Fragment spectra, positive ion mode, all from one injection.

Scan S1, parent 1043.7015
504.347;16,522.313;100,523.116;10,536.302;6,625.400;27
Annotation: Composition C52H105N2O14P2+; not identified further. This scan alone may not settle the call. Much of the strong signal is not assigned to this ion. It comes off at 7.7 min.

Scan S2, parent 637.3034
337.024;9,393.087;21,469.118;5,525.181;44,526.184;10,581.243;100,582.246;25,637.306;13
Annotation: Ion formula probably C33H51O8P2+. It comes off at 7.7 min.
Candidates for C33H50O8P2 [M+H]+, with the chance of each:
- CC(C)(C)c1ccc(OP2(=O)OCC3(CO2)COP(=O)(Oc2ccc(C(C)(C)C)cc2C(C)(C)C)OC3)c(C(C)(C)C)c1 47%
- something else 53%
Fragment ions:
- m/z 337.024 C11H15O8P2+
- m/z 393.087 C15H23O8P2+
- m/z 469.118 C21H27O8P2+
- m/z 525.181 C25H35O8P2+
- m/z 581.243 C29H43O8P2+ loss of C4H8
- m/z 637.306 precursor

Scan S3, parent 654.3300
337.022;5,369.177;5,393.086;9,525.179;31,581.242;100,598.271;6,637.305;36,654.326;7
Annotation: Ion formula probably C33H54NO8P2+. It comes off at 7.8 min.
Candidates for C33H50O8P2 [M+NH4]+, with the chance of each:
- CC(C)(C)c1ccc(OP2(=O)OCC3(CO2)COP(=O)(Oc2ccc(C(C)(C)C)cc2C(C)(C)C)OC3)c(C(C)(C)C)c1 33%
- something else 67%
Fragment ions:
- m/z 393.086 C15H23O8P2+
- m/z 525.179 C25H35O8P2+
- m/z 581.242 C29H43O8P2+ loss of C4H11N
- m/z 598.271 C29H46NO8P2+ loss of C4H8
- m/z 637.305 C33H51O8P2+ loss of NH3
- m/z 654.326 precursor

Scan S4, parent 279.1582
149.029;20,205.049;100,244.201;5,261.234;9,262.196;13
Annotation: Ion formula probably C16H23O4+. This scan alone may not settle the call. Much of the strong signal is not assigned to this ion. It comes off at 8.0 min.

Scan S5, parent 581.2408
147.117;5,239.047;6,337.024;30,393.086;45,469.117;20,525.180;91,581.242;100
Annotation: Mass differences fit C4H8 to 525.180. Small ions: 147.117 C11H15+. Ranked ion formulas (unconfirmed): C23H42NaO15+, score 0.11. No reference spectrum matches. It comes off at 8.0 min.

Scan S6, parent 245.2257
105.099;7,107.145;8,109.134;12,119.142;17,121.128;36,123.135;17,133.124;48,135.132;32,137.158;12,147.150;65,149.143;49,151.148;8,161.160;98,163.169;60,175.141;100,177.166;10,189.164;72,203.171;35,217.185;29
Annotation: Ion formula probably C18H29+. Possibly formed in the source. Much of the strong signal is not assigned to this ion. It comes off at 8.1 min.

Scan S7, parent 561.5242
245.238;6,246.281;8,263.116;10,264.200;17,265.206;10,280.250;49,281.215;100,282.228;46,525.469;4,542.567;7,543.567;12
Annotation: Ion formula probably C36H67N2O2+. The selected precursor is its M+2 isotope peak. It comes off at 8.2 min.

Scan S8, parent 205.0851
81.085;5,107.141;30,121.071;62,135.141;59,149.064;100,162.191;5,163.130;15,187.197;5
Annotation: Composition C12H13O3+; not identified further. This scan alone may not settle the call. Much of the strong signal is not assigned to this ion. It comes off at 8.2 min.

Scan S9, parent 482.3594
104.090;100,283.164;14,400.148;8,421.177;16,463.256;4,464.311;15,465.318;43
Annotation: Composition C24H53NO6P+; not identified further. This scan alone may not settle the call. Much of the strong signal is not assigned to this ion. It comes off at 8.2 min.

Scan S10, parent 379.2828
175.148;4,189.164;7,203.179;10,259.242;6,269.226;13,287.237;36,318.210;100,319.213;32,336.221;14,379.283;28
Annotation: Composition C23H39O4+; not identified further. It comes off at 8.3 min.

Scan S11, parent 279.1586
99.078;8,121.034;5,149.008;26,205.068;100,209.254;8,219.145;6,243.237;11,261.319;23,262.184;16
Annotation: Composition C16H23O4+; not identified further. This scan alone may not settle the call. Much of the strong signal is not assigned to this ion. It comes off at 8.4 min.

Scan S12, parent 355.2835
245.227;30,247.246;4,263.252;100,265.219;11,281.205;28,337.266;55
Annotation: Composition C21H39O4+; not identified further. This scan alone may not settle the call. Much of the strong signal is not assigned to this ion. It comes off at 8.5 min.

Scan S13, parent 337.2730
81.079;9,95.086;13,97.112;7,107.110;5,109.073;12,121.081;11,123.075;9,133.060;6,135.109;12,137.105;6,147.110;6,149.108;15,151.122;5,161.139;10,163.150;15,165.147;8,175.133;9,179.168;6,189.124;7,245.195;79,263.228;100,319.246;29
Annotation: Ion formula probably C21H37O3+. Much of the strong signal is not assigned to this ion. It comes off at 8.5 min.

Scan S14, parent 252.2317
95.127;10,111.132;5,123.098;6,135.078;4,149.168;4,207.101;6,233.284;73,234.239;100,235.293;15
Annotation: Ion formula probably C16H30NO+. This scan alone may not settle the call. It comes off at 8.6 min.

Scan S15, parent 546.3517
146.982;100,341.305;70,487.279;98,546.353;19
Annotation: Probably LPC 18:0, C26H54NO7P, as [M+Na]+. It comes off at 8.6 min.
Fragment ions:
- m/z 146.982 C2H5NaO4P+
- m/z 341.305 C21H41O3+
- m/z 487.279 C23H45NaO7P+ loss of C3H9N
- m/z 546.353 precursor

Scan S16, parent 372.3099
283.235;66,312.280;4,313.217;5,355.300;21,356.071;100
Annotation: Ion formula probably C21H42NO4+. Much of the strong signal is not assigned to this ion. It comes off at 8.7 min.

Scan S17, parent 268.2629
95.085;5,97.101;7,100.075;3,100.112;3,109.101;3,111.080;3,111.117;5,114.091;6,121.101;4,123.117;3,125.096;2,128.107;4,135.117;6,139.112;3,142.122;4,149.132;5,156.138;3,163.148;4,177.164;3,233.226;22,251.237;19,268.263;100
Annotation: A weak lead: FA 17:1 amide, C17H33NO, [M+H]+. It comes off at 8.7 min.
Fragment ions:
- m/z 95.085 C7H11+
- m/z 97.101 C7H13+
- m/z 100.075 C5H10NO+
- m/z 100.112 C6H14N+
- m/z 109.101 C8H13+
- m/z 111.080 C7H11O+
- m/z 111.117 C8H15+
- m/z 114.091 C6H12NO+
- m/z 121.101 C9H13+
- m/z 123.117 C9H15+
- m/z 125.096 C8H13O+
- m/z 128.107 C7H14NO+
- m/z 135.117 C10H15+
- m/z 139.112 C9H15O+
- m/z 142.122 C8H16NO+
- m/z 156.138 C9H18NO+
- m/z 233.226 C17H29+ loss of H2O + NH3
- m/z 251.237 C17H31O+ loss of NH3
- m/z 268.263 precursor

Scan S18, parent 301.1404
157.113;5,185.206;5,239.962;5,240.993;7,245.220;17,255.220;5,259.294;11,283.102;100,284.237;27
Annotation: Composition C16H22NaO4+; not identified further. Another ion of the same compound would help confirm this. It comes off at 8.8 min.

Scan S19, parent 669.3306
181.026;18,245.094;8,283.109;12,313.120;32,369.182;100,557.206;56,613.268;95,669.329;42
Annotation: Mass differences fit C4H8 to 613.268. Ranked ion formulas (unconfirmed): C41H46N2NaO5+, score 0.09. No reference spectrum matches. It comes off at 8.8 min.

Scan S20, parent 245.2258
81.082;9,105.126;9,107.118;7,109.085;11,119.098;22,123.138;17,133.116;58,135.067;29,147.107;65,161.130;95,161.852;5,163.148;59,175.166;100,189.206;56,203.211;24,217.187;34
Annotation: Ion formula probably C18H29+. Possibly formed in the source. Much of the strong signal is not assigned to this ion. It comes off at 8.9 min.

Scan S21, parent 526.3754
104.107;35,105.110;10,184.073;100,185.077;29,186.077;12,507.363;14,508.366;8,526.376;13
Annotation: Composition C26H55NO7P+; not identified further. Class: Glycerophospholipids. The selected precursor is its M+2 isotope peak. It comes off at 8.9 min.

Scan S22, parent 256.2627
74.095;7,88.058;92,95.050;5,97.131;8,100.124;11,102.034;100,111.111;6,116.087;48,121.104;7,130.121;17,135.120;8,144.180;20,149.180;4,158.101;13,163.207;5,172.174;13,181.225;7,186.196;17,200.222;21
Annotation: Ion formula probably C16H34NO+. This scan alone may not settle the call. It comes off at 9.0 min.

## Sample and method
Organism: Homo sapiens
Preparation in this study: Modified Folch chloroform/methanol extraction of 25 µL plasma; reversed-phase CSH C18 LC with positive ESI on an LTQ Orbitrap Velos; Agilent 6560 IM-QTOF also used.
This injection: material: plasma; method: LC-MS positive mode, Orbitrap Velos, CSH column; extract: modified Folch chloroform/methanol
Data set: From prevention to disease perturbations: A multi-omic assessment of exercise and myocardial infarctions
